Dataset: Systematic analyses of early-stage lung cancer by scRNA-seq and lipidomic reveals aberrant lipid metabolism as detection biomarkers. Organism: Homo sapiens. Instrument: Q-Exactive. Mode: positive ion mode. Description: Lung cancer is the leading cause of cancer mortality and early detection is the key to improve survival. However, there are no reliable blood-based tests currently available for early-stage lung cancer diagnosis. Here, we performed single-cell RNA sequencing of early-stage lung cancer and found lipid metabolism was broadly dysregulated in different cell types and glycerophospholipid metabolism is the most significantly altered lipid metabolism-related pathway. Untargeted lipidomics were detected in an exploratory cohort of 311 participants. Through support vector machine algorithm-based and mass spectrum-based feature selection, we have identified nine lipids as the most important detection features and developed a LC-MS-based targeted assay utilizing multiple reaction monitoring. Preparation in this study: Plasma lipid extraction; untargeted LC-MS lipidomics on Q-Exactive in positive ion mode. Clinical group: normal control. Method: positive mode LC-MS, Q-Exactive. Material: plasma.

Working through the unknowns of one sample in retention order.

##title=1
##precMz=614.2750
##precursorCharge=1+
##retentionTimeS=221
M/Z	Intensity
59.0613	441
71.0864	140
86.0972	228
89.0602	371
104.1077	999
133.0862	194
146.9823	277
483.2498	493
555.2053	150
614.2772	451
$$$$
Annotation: Neutral losses: C3H9N to 555.2053. Low-mass fragments fit 104.1077 C5H14NO+, 89.0602 C4H9O2+, 86.0972 C5H12N+, 71.0864 C5H11+, 59.0613 C2H7N2+. Often a marker: 104.1077 (choline), 89.0602 (polyethylene glycol unit); isomers are possible. No formula scored well. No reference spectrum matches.

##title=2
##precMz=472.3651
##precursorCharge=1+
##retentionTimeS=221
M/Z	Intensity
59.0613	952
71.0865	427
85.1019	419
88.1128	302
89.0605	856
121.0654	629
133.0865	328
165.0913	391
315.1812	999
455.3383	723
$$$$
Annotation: Tentative composition C26H50NO6+. Confidence 0.74.
Annotated peaks: m/z 455.3383 C26H47O6+ (NH3 lost); m/z 315.1812 C16H27O6+ (C10H23N lost); m/z 165.0913 C10H13O2+; m/z 121.0654 C8H9O+; m/z 85.1019 C6H13+; m/z 71.0865 C5H11+

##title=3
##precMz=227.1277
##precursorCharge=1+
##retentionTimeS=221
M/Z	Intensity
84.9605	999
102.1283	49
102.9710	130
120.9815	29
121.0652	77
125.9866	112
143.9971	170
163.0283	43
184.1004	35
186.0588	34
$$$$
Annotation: Tentative composition C12H19O4+. Possibly formed in the source. Much of the strong signal is not assigned to this ion.

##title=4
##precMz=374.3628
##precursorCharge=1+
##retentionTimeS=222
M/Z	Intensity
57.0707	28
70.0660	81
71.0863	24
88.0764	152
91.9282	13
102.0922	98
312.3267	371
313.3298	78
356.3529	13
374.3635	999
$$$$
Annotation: Tentatively 2-[hexadecyl-[2-(2-hydroxyethoxy)ethyl]amino]ethanol, CCCCCCCCCCCCCCCCN(CCO)CCOCCO or a related isomer (C22H47NO3, [M+H]+). Confidence 0.62.
Chance of each structure for C22H47NO3 [M+H]+: 2-[hexadecyl-[2-(2-hydroxyethoxy)ethyl]amino]ethanol, CCCCCCCCCCCCCCCCN(CCO)CCOCCO, p=62%; not listed, p=38%
Annotated peaks: m/z 374.3635 precursor; m/z 312.3267 C20H42NO+ (C2H6O2 lost); m/z 102.0922 C5H12NO+; m/z 88.0764 C4H10NO+; m/z 71.0863 C5H11+; m/z 70.0660 C4H8N+; m/z 57.0707 C4H9+

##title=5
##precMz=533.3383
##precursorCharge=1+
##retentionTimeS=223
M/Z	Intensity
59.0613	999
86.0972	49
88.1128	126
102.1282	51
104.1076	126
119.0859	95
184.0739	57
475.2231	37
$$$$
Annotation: Low-mass fragments fit 104.1076 C5H14NO+, 102.1282 C6H16N+, 88.1128 C5H14N+, 59.0613 C2H7N2+. Candidate ion formulas, none certain: C33H45N2O4+ (84% of fragment height). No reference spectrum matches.

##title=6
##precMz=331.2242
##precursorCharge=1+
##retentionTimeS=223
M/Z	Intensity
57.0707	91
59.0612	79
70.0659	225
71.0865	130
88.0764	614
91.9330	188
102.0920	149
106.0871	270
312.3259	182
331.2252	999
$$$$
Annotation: Tentative composition C16H31N2O5+. This spectrum alone may not be enough to confirm it. Confidence 0.63.
Chance of each structure for C16H30N2O5 [M+H]+: CCCCCCCCCC(O)CC(=O)NCC(=O)NCC(=O)O (in silico), p=11%; not listed, p=89%
Annotated peaks: m/z 331.2252 precursor; m/z 106.0871 C4H12NO2+; m/z 102.0920 C5H12NO+; m/z 88.0764 C4H10NO+; m/z 71.0865 C5H11+; m/z 70.0659 C4H8N+; m/z 59.0612 C2H7N2+; m/z 57.0707 C4H9+

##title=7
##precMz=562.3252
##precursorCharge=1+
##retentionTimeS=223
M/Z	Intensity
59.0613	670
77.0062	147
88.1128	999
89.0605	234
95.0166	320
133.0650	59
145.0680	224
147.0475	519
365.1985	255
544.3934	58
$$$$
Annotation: Tentative composition C27H48NO11+. This spectrum alone may not be enough to confirm it. Much of the strong signal is not assigned to this ion.

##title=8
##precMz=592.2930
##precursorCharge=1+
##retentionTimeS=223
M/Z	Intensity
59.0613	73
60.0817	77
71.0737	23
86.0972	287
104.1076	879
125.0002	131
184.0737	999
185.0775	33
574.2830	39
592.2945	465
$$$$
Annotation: Low-mass fragments fit 104.1076 C5H14NO+, 86.0972 C5H12N+, 60.0817 C3H10N+, 59.0613 C2H7N2+. Often a marker: 104.1076 (choline); isomers are possible. No formula scored well. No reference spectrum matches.

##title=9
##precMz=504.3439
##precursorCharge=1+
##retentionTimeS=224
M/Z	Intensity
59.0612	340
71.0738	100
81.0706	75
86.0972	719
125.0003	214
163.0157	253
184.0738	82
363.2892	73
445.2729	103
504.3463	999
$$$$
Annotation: Tentative composition C26H51NO6P+. Likely class: Glycerophospholipids. A better scan would help confirm this. Confidence 0.81.
Annotated peaks: m/z 504.3463 precursor; m/z 445.2729 C23H42O6P+ (C3H9N lost); m/z 363.2892 C23H39O3+ (C3H12NO3P lost); m/z 163.0157 C5H8O4P+; m/z 125.0003 C2H6O4P+; m/z 86.0972 C5H12N+; m/z 81.0706 C6H9+

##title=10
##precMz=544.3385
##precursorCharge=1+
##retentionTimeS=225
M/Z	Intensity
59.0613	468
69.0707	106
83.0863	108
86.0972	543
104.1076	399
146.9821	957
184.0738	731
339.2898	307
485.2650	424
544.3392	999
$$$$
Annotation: Tentative composition C26H52NNaO7P+. Likely class: Glycerophospholipids. Confidence 0.81.
Annotated peaks: m/z 544.3392 precursor; m/z 485.2650 C23H43NaO7P+ (C3H9N lost); m/z 146.9821 C2H5NaO4P+; m/z 104.1076 C5H14NO+; m/z 86.0972 C5H12N+; m/z 83.0863 C6H11+; m/z 69.0707 C5H9+

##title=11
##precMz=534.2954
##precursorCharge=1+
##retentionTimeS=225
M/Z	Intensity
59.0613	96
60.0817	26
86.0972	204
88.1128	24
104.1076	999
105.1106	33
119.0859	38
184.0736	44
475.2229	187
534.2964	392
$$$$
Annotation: Probably LPC 16:0, C24H50NO7P, as [M+K]+. Confidence 0.83.
Annotated peaks: m/z 534.2964 precursor; m/z 475.2229 C21H41KO7P+ (C3H9N lost); m/z 104.1076 C5H14NO+; m/z 86.0972 C5H12N+

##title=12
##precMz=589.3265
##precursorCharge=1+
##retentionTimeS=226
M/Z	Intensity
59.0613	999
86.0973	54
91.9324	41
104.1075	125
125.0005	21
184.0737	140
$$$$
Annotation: Low-mass fragments fit 104.1075 C5H14NO+, 86.0973 C5H12N+, 59.0613 C2H7N2+. No formula scored well. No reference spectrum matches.

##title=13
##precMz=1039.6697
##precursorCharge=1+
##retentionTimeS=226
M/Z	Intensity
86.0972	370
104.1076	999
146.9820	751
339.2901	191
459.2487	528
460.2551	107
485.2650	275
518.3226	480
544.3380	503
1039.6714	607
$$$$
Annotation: Probably LPC 18:2, C26H50NO7P, as [2M+H]+. This ion alone may not settle the call. Confidence 0.77.
Annotated peaks: m/z 1039.6714 precursor; m/z 339.2901 C21H39O3+; m/z 104.1076 C5H14NO+; m/z 86.0972 C5H12N+

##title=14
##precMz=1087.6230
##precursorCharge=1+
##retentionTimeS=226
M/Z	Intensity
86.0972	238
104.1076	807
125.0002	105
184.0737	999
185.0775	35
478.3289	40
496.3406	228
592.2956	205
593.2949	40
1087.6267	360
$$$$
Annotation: Low-mass fragments fit 104.1076 C5H14NO+, 86.0972 C5H12N+. Often a marker: 104.1076 (choline); isomers are possible. No formula scored well. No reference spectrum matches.

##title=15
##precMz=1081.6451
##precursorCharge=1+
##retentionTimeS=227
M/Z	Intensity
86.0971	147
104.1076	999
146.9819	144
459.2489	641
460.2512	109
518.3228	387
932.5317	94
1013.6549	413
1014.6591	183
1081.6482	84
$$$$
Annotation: Low-mass fragments fit 104.1076 C5H14NO+, 86.0971 C5H12N+. Often a marker: 104.1076 (choline); isomers are possible. No formula scored well. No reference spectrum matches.
